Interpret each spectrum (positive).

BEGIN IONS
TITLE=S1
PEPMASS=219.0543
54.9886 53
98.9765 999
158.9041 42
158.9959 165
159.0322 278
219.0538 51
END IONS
Reads as metal adduct ion. (p = 0.60). Retention time: 18.0 min.

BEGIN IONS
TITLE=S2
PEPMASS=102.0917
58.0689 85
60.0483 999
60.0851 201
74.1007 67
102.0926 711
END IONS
Ion formula probably C5H12NO+. Retention time: 18.4 min.

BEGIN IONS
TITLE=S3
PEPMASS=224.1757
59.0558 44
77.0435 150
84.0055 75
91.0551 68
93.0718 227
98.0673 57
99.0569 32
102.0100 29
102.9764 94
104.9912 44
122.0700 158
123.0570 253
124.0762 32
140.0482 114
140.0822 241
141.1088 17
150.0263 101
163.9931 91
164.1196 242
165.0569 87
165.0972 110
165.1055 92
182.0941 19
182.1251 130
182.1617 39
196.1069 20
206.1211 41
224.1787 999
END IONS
Low-mass fragments fit 124.0762 C7H10NO+, 91.0551 C7H7+. Often a marker: 91.0551 (benzyl or tropylium); isomers are possible. No confident formula. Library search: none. Retention time: 18.3 min.

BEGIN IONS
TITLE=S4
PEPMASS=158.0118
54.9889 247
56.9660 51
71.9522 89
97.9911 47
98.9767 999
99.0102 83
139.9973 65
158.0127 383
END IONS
Reads as inorganic or metal-containing ion. (p = 0.80). Retention time: 18.2 min.

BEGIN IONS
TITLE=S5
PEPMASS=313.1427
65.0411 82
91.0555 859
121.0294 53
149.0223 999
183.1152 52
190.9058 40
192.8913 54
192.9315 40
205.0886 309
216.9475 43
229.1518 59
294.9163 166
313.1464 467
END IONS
The ion is C19H21O4+. A better scan would help confirm this. Retention time: 18.3 min.

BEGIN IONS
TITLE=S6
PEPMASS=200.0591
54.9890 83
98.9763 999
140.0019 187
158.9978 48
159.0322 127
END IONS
Probably not a sample metabolite as such: calcium adduct ion, CaC7H14NO3+. (p = 0.58). Retention time: 18.6 min.

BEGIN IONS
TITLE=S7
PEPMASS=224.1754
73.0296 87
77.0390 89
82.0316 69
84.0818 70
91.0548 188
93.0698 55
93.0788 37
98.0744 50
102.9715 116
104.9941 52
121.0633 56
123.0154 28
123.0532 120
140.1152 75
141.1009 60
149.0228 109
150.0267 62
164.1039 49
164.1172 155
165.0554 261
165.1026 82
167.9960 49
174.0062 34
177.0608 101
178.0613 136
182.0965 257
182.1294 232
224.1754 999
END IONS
Precursor loses C3H6 to 182.1294, C3H9N to 165.1026. Low-mass fragments fit 93.0698 C7H9+, 91.0548 C7H7+, 84.0818 C5H10N+, 77.0390 C6H5+. Often a marker: 91.0548 (benzyl or tropylium), 84.0818 (lysine or pipecolate immonium); isomers are possible. No confident formula. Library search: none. Retention time: 18.8 min.

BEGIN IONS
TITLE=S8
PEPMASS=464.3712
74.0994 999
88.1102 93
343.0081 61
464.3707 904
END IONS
Ion formula probably C28H50NO4+. A better scan would help confirm this. Retention time: 9.5 min.

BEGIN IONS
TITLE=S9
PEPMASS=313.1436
91.0550 859 C7H7+
149.0233 999 C8H5O3+
205.0822 184
205.0908 46
276.9034 46
313.1472 458 precursor
END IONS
Likely Benzyl butyl phthalate, CCCCOC(=O)c1ccccc1C(=O)OCc1ccccc1 or a close isomer (C19H20O4, [M+H]+). Class: Benzene and substituted derivatives. (p = 0.81). Retention time: 17.9 min.
Chance of each structure for C19H20O4 [M+H]+: Benzyl butyl phthalate, CCCCOC(=O)c1ccccc1C(=O)OCc1ccccc1: 0.45; other: 0.55

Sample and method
Study design: Mice fed a 5% ethanol diet for 10 days were injected with adenovirus expressing shRNA against Bmal1 or a control shRNA (Lacz) to test how Bmal1 knockdown affects liver metabolism. Liver tissue from each group was pooled. Pooled plasma, lipid standards and pooled experiment samples served as QC and standards.
Run type: pooled QC
Method: positive mode
Dataset: Metabolomics Workbench ST000674 - GNPS - Bmal1-ethanol based diet and liver injury
Keywords: Metabolomics Workbench, ST000674, MS analysis
MassIVE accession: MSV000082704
